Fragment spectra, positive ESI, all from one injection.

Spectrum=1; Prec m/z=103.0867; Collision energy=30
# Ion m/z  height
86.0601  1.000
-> Likely Gabamide, NCCCC(N)=O (C4H10N2O, [M+H]+). Elutes at 7.4 min.
Possible structures for C4H10N2O [M+H]+ (probability): Gabamide, NCCCC(N)=O: 79% | other: 21%
Annotated peaks: 86.0601: C4H8NO+ (loss of NH3)

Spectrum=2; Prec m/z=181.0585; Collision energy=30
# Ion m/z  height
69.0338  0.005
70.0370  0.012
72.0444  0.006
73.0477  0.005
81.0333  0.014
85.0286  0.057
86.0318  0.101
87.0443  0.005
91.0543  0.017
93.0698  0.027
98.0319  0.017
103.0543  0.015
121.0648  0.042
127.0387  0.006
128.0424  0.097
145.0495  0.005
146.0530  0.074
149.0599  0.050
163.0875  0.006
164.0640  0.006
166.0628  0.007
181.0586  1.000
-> Composition C6H10N2NaO3+; not identified further. Another ion of the same compound would help confirm this. Elutes at 7.4 min.

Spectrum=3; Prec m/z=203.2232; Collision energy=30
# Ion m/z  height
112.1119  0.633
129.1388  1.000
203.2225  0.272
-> Likely Spermine, NCCCNCCCCNCCCN (C10H26N4, [M+H]+). Class: Organonitrogen compounds. The spectrum may be mixed. Elutes at 7.5 min.
Possible structures for C10H26N4 [M+H]+ (probability): Spermine, NCCCNCCCCNCCCN: 80% | other: 20%
Annotated peaks: 129.1388: C7H17N2+ from *CCCCNCCCN | 203.2225: C10H27N4+ (precursor)

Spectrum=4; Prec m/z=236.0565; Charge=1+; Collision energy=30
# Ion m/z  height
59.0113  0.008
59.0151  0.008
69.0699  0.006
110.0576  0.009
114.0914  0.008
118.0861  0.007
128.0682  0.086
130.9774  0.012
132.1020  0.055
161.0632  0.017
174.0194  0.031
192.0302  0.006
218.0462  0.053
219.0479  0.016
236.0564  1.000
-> Tentatively O=S(=O)(O)CCN(CCO)CCO (C6H15NO5S, [M+Na]+). Class: Organic sulfonic acids and derivatives. Elutes at 7.5 min.
Possible structures for C6H15NO5S [M+Na]+ (probability): O=S(=O)(O)CCN(CCO)CCO: 64% | other: 36%
Annotated peaks: 69.0699: C5H9+ | 110.0576: C4H9NNaO+ | 114.0914: C6H12NO+ | 118.0861: C5H12NO2+ | 128.0682: C4H11NNaO2+ | 130.9774: C2H4NaO3S+ | 132.1020: C6H14NO2+ | 174.0194: C4H9NNaO3S+ (loss of C2H6O2) | 192.0302: C4H11NNaO4S+ (loss of C2H4O) | 218.0462: C6H13NNaO4S+ (loss of H2O) | 236.0564: C6H15NNaO5S+ (precursor)

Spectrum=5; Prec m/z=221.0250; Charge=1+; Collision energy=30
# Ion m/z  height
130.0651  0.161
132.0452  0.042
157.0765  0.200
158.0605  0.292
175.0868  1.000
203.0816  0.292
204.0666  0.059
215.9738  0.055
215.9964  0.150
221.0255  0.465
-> No annotation. Elutes at 7.3 min.

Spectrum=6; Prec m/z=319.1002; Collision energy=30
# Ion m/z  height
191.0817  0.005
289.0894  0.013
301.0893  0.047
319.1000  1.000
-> Best ion formula, uncertain: C11H20NaO9+. Elutes at 7.5 min.
Annotated peaks: 289.0894: C10H18NaO8+ (loss of CH2O) | 301.0893: C11H18NaO8+ (loss of H2O) | 319.1000: C11H20NaO9+ (precursor)

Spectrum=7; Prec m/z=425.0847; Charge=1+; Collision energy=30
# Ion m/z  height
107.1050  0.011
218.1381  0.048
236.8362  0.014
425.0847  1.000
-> Composition C17H22KO10+; not identified further. Another ion of the same compound would help confirm this. Elutes at 7.4 min.

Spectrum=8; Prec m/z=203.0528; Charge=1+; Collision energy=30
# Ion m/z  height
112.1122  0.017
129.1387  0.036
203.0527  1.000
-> Best ion formula, uncertain: C6H12NaO6+. This scan alone may not settle the call. Elutes at 7.4 min.

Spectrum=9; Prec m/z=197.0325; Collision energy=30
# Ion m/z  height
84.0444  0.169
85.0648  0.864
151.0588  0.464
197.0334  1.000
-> Tentatively 1-(1H-imidazol-4-yl)propane-1,2,3-triol, OCC(O)C(O)c1c[nH]cn1 (C6H10N2O3, [M+K]+). Another ion of the same compound would help confirm this. Elutes at 7.4 min.
Annotated peaks: 84.0444: C4H6NO+ | 85.0648: C5H9O+ | 197.0334: C6H10KN2O3+ (precursor)

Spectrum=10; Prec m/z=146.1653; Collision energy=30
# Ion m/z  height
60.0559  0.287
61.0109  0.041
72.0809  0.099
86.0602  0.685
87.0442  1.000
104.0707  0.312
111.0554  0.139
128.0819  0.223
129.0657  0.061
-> Composition C7H20N3+; not identified further. Much of the strong signal is not assigned to this ion. The spectrum may be mixed. Elutes at 7.5 min.

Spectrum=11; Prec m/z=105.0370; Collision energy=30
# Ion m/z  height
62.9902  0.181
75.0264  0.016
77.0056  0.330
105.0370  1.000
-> C4H9OS+; most likely C4H8OS as [M+H]+. No structure assigned. Elutes at 7.4 min.
Possible structures for C4H8OS [M+H]+ (probability): tetrahydrothiophene 1-oxide, O=S1CCCC1: 38% | other: 62%
Annotated peaks: 62.9902: CH3OS+ (loss of C3H6) | 75.0264: C3H7S+ (loss of CH2O) | 77.0056: C2H5OS+ (loss of C2H4) | 105.0370: C4H9OS+ (precursor)

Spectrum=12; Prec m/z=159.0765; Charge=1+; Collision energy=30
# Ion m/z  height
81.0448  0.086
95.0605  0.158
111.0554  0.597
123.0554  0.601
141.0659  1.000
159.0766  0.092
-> Likely 1-(1H-imidazol-4-yl)propane-1,2,3-triol, OCC(O)C(O)c1c[nH]cn1 (C6H10N2O3, [M+H]+). Elutes at 7.4 min.
Possible structures for C6H10N2O3 [M+H]+ (probability): 1-(1H-imidazol-4-yl)propane-1,2,3-triol, OCC(O)C(O)c1c[nH]cn1: 75% | other: 25%
Annotated peaks: 81.0448: C4H5N2+ (loss of C2H6O3) | 95.0605: C5H7N2+ (loss of CH2O2 + H2O) | 111.0554: C5H7N2O+ (loss of CH4O2) | 123.0554: C6H7N2O+ (loss of 2 H2O) | 141.0659: C6H9N2O2+ (loss of H2O) | 159.0766: C6H11N2O3+ (precursor)

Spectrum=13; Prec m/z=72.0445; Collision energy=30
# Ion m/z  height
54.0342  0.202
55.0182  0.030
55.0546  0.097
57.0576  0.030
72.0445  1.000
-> C3H6NO+; most likely C3H5NO as [M+H]+. No structure assigned. Elutes at 7.5 min.
Possible structures for C3H5NO [M+H]+ (probability): 1-iminopropan-2-one, CC(=O)C=N: 10% | 2-iminopropanal, CC(=N)C=O: 7% | 3-hydroxypropanonitrile, N#CCCO: 6% | 3-methyloxiran-2-imine, CC1OC1=N: 5% | other: 72%
Annotated peaks: 54.0342: C3H4N+ (loss of H2O) | 55.0182: C3H3O+ (loss of NH3) | 72.0445: C3H6NO+ (precursor)

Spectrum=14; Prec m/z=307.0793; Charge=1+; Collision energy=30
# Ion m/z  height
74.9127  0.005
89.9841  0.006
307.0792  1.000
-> Best ion formula, uncertain: C10H20KO8+. Another ion of the same compound would help confirm this. Elutes at 7.5 min.

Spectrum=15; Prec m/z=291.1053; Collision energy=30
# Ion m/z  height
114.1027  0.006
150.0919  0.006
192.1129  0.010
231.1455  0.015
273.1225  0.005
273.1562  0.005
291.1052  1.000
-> Composition C10H20NaO8+; not identified further. Another ion of the same compound would help confirm this. Elutes at 7.5 min.

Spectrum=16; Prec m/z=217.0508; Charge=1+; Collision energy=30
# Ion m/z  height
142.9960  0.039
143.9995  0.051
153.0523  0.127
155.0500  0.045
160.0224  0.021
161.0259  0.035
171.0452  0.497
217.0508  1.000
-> Best ion formula, uncertain: C7H14NaO4S+. Elutes at 7.5 min.
Annotated peaks: 153.0523: C6H10NaO3+ (loss of CH4OS) | 155.0500: C6H12NaOS+ (loss of CH2O3) | 161.0259: C6H9O3S+ (loss of CH5NaO) | 171.0452: C6H12NaO2S+ (loss of CH2O2) | 217.0508: C7H14NaO4S+ (precursor)

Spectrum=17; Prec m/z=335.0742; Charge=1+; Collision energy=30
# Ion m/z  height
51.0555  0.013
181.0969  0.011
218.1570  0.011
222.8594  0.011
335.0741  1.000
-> Composition C11H20KO9+; not identified further. Another ion of the same compound would help confirm this. Elutes at 7.5 min.

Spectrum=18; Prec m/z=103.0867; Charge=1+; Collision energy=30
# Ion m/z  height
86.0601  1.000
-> Likely Gabamide, NCCCC(N)=O (C4H10N2O, [M+H]+). Elutes at 7.3 min.
Possible structures for C4H10N2O [M+H]+ (probability): Gabamide, NCCCC(N)=O: 79% | other: 21%
Annotated peaks: 86.0601: C4H8NO+ (loss of NH3)

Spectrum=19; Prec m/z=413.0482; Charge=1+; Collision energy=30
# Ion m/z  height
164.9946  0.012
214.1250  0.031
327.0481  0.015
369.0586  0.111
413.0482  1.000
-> C15H18KO11+; most likely C15H18O11 as [M+K]+. No structure assigned. Another ion of the same compound would help confirm this. Elutes at 7.4 min.
Annotated peaks: 164.9946: C6H6KO3+ | 327.0481: C12H16KO8+ (loss of C3H2O3) | 369.0586: C14H18KO9+ (loss of CO2) | 413.0482: C15H18KO11+ (precursor)

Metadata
Sample origin: Arabidopsis thaliana
Instrument: Thermo Q Exactive HF hybrid Orbitrap
This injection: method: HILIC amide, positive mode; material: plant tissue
Title: Arabidopsis Nit1 knockout metabolomics
Repository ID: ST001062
